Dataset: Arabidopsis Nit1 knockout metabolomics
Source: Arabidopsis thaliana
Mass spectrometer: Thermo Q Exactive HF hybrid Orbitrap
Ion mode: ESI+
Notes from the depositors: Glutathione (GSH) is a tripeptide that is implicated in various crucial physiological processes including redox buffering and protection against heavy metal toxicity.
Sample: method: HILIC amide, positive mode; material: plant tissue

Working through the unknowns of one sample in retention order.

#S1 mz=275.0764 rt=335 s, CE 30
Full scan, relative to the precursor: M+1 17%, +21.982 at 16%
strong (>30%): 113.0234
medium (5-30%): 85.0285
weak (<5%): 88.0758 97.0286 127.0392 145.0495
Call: [M+H]+ of C11H14O8; a weak lead is Erigeroside, O=c1ccocc1OC1OC(CO)C(O)C(O)C1O or something close to it. Class: Organooxygen compounds. Estimated probability 0.54.
Fragment ions: 85.0285: C4H5O2+ | 113.0234: C5H5O3+
Structure candidates for C11H14O8 [M+H]+, most likely first: 0.54 Erigeroside, O=c1ccocc1OC1OC(CO)C(O)C(O)C1O | 0.46 other

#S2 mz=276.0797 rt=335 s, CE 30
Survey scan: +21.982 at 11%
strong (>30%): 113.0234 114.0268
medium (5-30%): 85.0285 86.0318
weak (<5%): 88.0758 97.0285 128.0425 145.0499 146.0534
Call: Likely formula C11H14O8 ([M+H]+, ion C11H15O8+). What was isolated is the M+1 isotope of that ion. Estimated probability 0.91.

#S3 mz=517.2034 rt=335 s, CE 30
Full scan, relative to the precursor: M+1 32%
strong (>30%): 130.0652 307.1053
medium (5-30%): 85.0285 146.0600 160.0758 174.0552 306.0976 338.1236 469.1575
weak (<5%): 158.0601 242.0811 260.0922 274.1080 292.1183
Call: [M+NH4]+ of C22H29NO12; a weak lead is O=C(O)Cc1cn(C2OC(CO)C(O)C(O)C2OC2OC(CO)C(O)C(O)C2O)c2ccccc12 or something close to it. Estimated probability 0.68.
Fragment ions: 85.0285: C4H5O2+ | 130.0652: C9H8N+ | 146.0600: C9H8NO+ | 160.0758: C10H10NO+ | 174.0552: C10H8NO2+ | 306.0976: C15H16NO6+ | 307.1053: C15H17NO6+• | 338.1236: C16H20NO7+

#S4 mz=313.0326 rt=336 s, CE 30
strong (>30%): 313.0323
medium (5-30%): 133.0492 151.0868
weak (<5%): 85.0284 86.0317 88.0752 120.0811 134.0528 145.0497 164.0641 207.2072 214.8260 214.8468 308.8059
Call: Fragments with one fitting formula: 145.0497 C6H9O4+, 85.0284 C4H5O2+.

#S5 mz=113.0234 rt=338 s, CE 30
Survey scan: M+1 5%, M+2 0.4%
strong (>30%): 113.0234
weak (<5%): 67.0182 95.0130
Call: Likely formula C5H4O3 ([M+H]+, ion C5H5O3+). Estimated probability 0.96.
Fragment ions: 67.0182: C4H3O+ (CH2O2 lost) | 95.0130: C5H3O2+ (H2O lost) | 113.0234: precursor
Structure candidates for C5H4O3 [M+H]+, most likely first: 0.09 3-Hydroxy-4H-pyran-4-one, O=c1ccocc1O | 0.04 3-hydroxy-2H-pyran-2-one, O=c1occcc1O | 0.04 5-hydroxypyran-2-one, O=c1ccc(O)co1 | 0.83 other

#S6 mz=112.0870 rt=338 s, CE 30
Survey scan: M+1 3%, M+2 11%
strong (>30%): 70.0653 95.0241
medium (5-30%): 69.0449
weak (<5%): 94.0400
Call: Likely formula C5H9N3 ([M+H]+, ion C5H10N3+). Estimated probability 0.85.
Fragment ions: 69.0449: C3H5N2+ (C2H5N lost) | 70.0653: C4H8N+ (CH2N2 lost)
Structure candidates for C5H9N3 [M+H]+, most likely first: 0.09 2,5-dihydropyrrole-1-carboximidamide, N=C(N)N1CC=CC1 | 0.07 6-methyl-4,5-dihydropyrimidin-2-amine, CC1=NC(N)=NCC1 | 0.84 other

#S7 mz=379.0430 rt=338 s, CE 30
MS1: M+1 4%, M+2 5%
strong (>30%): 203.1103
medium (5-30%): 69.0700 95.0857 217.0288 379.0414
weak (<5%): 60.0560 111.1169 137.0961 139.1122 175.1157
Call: Composition C15H16KO9+; not identified further. Another ion of the same compound would help confirm this. Much of the strong signal is not assigned to this ion.

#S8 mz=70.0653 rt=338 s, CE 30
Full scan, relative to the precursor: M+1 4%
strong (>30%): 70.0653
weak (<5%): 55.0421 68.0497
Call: Composition C4H8N+; not identified further.

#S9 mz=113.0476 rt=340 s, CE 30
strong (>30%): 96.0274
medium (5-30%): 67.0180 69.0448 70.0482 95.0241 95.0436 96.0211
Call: Fragments with one fitting formula: 69.0448 C3H5N2+, 67.0180 C4H3O+. The spectrum may be mixed.

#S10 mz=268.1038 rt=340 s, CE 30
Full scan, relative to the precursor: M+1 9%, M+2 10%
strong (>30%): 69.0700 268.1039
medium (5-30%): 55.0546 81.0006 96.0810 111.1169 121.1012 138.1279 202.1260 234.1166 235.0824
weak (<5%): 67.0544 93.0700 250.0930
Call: Fragments with one fitting formula: 121.1012 C9H13+, 55.0546 C4H7+. Candidate ion formulas, none certain: C10H22NO3S2+ 0.39.

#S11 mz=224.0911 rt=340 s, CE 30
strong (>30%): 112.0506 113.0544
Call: Tentative composition C11H14NO4+. Another ion of the same compound would help confirm this. The spectrum may be mixed.

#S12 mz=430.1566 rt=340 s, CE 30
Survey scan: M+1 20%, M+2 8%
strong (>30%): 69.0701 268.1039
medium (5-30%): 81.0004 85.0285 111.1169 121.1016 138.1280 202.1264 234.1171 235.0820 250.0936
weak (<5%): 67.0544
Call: Precursor loses C6H10O5 to 268.1039. Fragments with one fitting formula: 138.1280 C9H16N+, 121.1016 C9H13+, 111.1169 C8H15+, 85.0285 C4H5O2+, 69.0701 C5H9+. Candidate ion formulas, none certain: C16H32NO8S2+ 0.44.

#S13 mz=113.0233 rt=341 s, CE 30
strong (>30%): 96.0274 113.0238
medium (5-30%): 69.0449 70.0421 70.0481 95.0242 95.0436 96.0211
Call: Composition C5H5O3+; not identified further. This scan alone may not settle the call. The spectrum may be mixed.

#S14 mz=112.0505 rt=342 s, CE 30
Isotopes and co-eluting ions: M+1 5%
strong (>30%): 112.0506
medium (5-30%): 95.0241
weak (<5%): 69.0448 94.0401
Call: Likely Cytosine, N=c1ccnc(O)[nH]1 (C4H5N3O, [M+H]+). Estimated probability 0.90.
Fragment ions: 69.0448: C3H5N2+ (HNCO lost) | 94.0401: C4H4N3+ (H2O lost) | 95.0241: C4H3N2O+ (NH3 lost) | 112.0506: precursor
Structure candidates for C4H5N3O [M+H]+, most likely first: 0.90 Cytosine, N=c1ccnc(O)[nH]1 | 0.10 other

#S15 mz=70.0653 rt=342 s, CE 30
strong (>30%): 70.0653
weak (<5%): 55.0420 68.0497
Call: Composition C4H8N+; not identified further.

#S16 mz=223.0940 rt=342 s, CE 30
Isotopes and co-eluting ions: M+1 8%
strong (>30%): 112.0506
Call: Tentative composition C8H11N6O2+. Estimated probability 0.52.
Fragment ions: 112.0506: C4H6N3O+

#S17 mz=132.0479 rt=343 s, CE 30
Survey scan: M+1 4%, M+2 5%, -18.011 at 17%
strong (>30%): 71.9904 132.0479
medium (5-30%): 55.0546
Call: Likely formula C5H9NOS ([M+H]+, ion C5H10NOS+). Estimated probability 0.85.
Fragment ions: 55.0546: C4H7+ (CH3NOS lost) | 71.9904: C2H2NS+ (C3H8O lost) | 132.0479: precursor
Structure candidates for C5H9NOS [M+H]+, most likely first: 0.15 4-isothiocyanatobutan-1-ol, OCCCCN=C=S | 0.04 4-isothiocyanatobutan-2-ol, CC(O)CCN=C=S (in silico) | 0.81 other

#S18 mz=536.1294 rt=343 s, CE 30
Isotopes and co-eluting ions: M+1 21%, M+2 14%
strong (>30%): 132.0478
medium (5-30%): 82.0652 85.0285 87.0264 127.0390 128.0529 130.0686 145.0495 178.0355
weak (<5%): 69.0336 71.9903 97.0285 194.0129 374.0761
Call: Tentative composition C18H34NO11S3+. Estimated probability 0.73.
Fragment ions: 82.0652: C5H8N+ | 85.0285: C4H5O2+ | 87.0264: C4H7S+ | 97.0285: C5H5O2+ | 127.0390: C6H7O3+ | 128.0529: C6H10NS+ | 130.0686: C6H12NS+ | 132.0478: C5H10NOS+ | 145.0495: C6H9O4+

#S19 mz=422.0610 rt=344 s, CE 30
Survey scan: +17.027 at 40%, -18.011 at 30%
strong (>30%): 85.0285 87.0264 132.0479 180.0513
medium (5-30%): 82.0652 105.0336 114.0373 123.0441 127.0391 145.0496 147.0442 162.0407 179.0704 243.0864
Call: [M+H]+ of C12H23NO9S3; best candidate, uncertain: 4-Methylthiobutyl glucosinolate, CSCCCCC(=NOS(=O)(=O)O)SC1OC(CO)C(O)C(O)C1O. Estimated probability 0.61.
Fragment ions: 82.0652: C5H8N+ | 85.0285: C4H5O2+ | 87.0264: C4H7S+ | 105.0336: C7H5O+ | 114.0373: C5H8NS+ | 123.0441: C7H7O2+ | 127.0391: C6H7O3+ | 132.0479: C5H10NOS+ | 145.0496: C6H9O4+ | 147.0442: C9H7O2+ | 179.0704: C10H11O3+
Structure candidates for C12H23NO9S3 [M+H]+, most likely first: 0.61 4-Methylthiobutyl glucosinolate, CSCCCCC(=NOS(=O)(=O)O)SC1OC(CO)C(O)C(O)C1O | 0.39 other

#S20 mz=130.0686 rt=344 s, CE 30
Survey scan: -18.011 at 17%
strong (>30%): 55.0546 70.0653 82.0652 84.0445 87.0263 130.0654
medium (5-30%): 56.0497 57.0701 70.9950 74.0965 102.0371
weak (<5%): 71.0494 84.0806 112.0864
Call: Precursor loses CH4S to 82.0652, C3H9N to 70.9950. Fragments with one fitting formula: 82.0652 C5H8N+, 70.0653 C4H8N+, 57.0701 C4H9+, 56.0497 C3H6N+, 55.0546 C4H7+. Possible markers: 70.0653 (proline immonium).

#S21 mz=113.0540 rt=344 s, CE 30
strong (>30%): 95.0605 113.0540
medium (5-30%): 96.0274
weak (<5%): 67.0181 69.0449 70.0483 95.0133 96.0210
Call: Composition C4H6N3O+; not identified further. What was isolated is the M+1 isotope of that ion. The spectrum may be mixed.

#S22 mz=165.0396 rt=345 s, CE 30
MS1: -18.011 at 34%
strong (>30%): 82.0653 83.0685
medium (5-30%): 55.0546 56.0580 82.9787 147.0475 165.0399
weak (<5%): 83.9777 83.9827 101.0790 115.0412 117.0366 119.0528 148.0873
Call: No confident match or formula.

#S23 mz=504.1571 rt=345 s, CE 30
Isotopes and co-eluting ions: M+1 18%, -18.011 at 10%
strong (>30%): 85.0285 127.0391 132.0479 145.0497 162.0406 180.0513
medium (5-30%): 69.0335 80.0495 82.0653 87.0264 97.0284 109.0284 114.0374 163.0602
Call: Precursor loses C12H20O10 to 180.0513. Fragments with one fitting formula: 163.0602 C6H11O5+, 145.0497 C6H9O4+, 127.0391 C6H7O3+, 109.0284 C6H5O2+, 97.0284 C5H5O2+, 85.0285 C4H5O2+, 82.0653 C5H8N+, 80.0495 C5H6N+, 69.0335 C4H5O+. Candidate ion formulas, none certain: C18H34NO11S2+ 0.12.

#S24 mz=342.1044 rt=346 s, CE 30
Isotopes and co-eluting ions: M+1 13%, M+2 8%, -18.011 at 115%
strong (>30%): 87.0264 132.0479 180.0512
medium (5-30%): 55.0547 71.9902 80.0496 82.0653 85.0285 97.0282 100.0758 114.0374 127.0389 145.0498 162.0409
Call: [M+H]+ of C12H23NO6S2; best candidate, uncertain: 4-(methylthio)butyldesulfoglucosinolate, CSCCCCC(=NO)SC1OC(CO)C(O)C(O)C1O. Class: Organooxygen compounds. Estimated probability 0.67.
Fragment ions: 55.0547: C4H7+ | 71.9902: C2H2NS+ | 80.0496: C5H6N+ | 82.0653: C5H8N+ | 85.0285: C4H5O2+ | 87.0264: C4H7S+ | 97.0282: C5H5O2+ | 100.0758: C5H10NO+ | 114.0374: C5H8NS+ | 127.0389: C6H7O3+ | 132.0479: C5H10NOS+ | 145.0498: C6H9O4+ | 162.0409: C6H12NS2+ | 180.0512: C6H14NOS2+
Structure candidates for C12H23NO6S2 [M+H]+, most likely first: 0.67 4-(methylthio)butyldesulfoglucosinolate, CSCCCCC(=NO)SC1OC(CO)C(O)C(O)C1O | 0.33 other

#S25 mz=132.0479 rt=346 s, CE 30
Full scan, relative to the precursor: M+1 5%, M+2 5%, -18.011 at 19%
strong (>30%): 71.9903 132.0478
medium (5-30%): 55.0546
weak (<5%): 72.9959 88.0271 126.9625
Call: Likely formula C5H9NOS ([M+H]+, ion C5H10NOS+). Estimated probability 0.88.
Fragment ions: 55.0546: C4H7+ (CH3NOS lost) | 71.9903: C2H2NS+ (C3H8O lost) | 132.0478: precursor
Structure candidates for C5H9NOS [M+H]+, most likely first: 0.11 4-hydroxybutyl thiocyanate, N#CSCCCCO | 0.08 O=[SH]1=NCCCC=C1 | 0.06 4,4-dimethyl-5H-1,3-thiazole 1-oxide, CC1(C)CS(=O)C=N1 | 0.03 4-isothiocyanatobutan-1-ol, OCCCCN=C=S | 0.72 other

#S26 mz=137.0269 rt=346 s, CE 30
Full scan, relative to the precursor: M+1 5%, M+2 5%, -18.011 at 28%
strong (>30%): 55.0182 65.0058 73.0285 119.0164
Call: Likely 3-methylsulfinylpropanoic acid, C[S+]([O-])CCC(=O)O (C4H8O3S, [M+H]+). Estimated probability 0.72.
Fragment ions: 55.0182: C3H3O+ (CH6O2S lost) | 65.0058: CH5OS+ (C3H4O2 lost) | 73.0285: C3H5O2+ (CH4OS lost) | 119.0164: C4H7O2S+ (H2O lost)
Structure candidates for C4H8O3S [M+H]+, most likely first: 0.72 3-methylsulfinylpropanoic acid, C[S+]([O-])CCC(=O)O | 0.28 other

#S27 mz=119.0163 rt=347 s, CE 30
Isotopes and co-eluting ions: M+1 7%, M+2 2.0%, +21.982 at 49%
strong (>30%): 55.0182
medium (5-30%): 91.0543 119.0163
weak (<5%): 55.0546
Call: Tentative composition C4H7O2S+. Estimated probability 0.59.
Fragment ions: 55.0182: C3H3O+ (CH4OS lost) | 119.0163: precursor
Structure candidates for C4H6O2S [M+H]+, most likely first: 0.27 methylsulfanyl prop-2-enoate, C=CC(=O)OSC | 0.11 sulfanylmethyl prop-2-enoate, C=CC(=O)OCS | 0.62 other

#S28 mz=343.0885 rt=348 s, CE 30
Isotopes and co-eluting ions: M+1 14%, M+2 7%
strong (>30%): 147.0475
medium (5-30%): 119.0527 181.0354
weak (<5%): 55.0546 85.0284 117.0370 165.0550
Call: Candidate ion formulas, none certain: C12H23O7S2+ 0.56. Top candidate: [M+H]+ of C12H22O7S2. Under C12H23O7S2+: peaks explained: 147.0475 C6H11O2S+, 119.0527 C5H11OS+.

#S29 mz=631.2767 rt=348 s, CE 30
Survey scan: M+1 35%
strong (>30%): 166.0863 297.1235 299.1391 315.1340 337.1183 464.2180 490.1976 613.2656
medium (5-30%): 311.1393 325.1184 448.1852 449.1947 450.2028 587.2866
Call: [M+H]+ of C34H38N4O8; a weak lead is Brassica napus non-fluorescent chlorophyll catabolite 3, C=CC1=C(C)C(Cc2[nH]c(C3c4[nH]c(Cc5[nH]c(C=O)c(C)c5CCO)c(C)c4C(=O)C3C(=O)O)c(CCC(=O)O)c2C)NC1=O or something close to it. Class: Tetrapyrroles and derivatives. Estimated probability 0.51.
Fragment ions: 166.0863: C9H12NO2+ | 297.1235: C17H17N2O3+ | 299.1391: C17H19N2O3+ | 311.1393: C18H19N2O3+ | 315.1340: C17H19N2O4+ | 325.1184: C18H17N2O4+ | 337.1183: C19H17N2O4+ | 448.1852: C22H28N2O8+• | 449.1947: C25H27N3O5+• | 450.2028: C25H28N3O5+ | 464.2180: C26H30N3O5+ | 490.1976: C27H28N3O6+ | 587.2866: C33H39N4O6+ (CO2 lost) | 613.2656: C34H37N4O7+ (H2O lost)
Structure candidates for C34H38N4O8 [M+H]+, most likely first: 0.42 Brassica napus non-fluorescent chlorophyll catabolite 3, C=CC1=C(C)C(Cc2[nH]c(C3c4[nH]c(Cc5[nH]c(C=O)c(C)c5CCO)c(C)c4C(=O)C3C(=O)O)c(CCC(=O)O)c2C)NC1=O | 0.58 other
